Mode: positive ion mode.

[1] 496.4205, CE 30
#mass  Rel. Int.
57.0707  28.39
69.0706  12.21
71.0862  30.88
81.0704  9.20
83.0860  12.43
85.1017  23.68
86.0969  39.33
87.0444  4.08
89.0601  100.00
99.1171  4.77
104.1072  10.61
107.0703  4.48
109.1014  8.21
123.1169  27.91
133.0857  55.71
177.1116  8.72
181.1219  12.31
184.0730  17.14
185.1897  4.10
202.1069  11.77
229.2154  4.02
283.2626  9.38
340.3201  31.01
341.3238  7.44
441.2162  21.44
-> Ion formula probably C26H58NO7+. The spectrum may be mixed. Retention time: 636 s.
Peaks:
- 202.1069: C9H16NO4+
- 185.1897: C12H25O+
- 181.1219: C11H17O2+
- 109.1014: C8H13+
- 107.0703: C4H11O3+
- 99.1171: C7H15+
- 87.0444: C4H7O2+
- 85.1017: C6H13+
- 83.0860: C6H11+
- 81.0704: C6H9+
- 71.0862: C5H11+
- 69.0706: C5H9+
- 57.0707: C4H9+

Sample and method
Organism or sample type: Cricetulus griseus
MS platform: Thermo Q Exactive Orbitrap
Extract: acidified chloroform/methanol (1:2)
Material: Golgi membrane from CHO cells
Sample metadata: chromatography: Reversed phase; ACQUITY BEH C8 column (2.1 × 100 mm, 1.7 µm); Golgi membrane sample
Title: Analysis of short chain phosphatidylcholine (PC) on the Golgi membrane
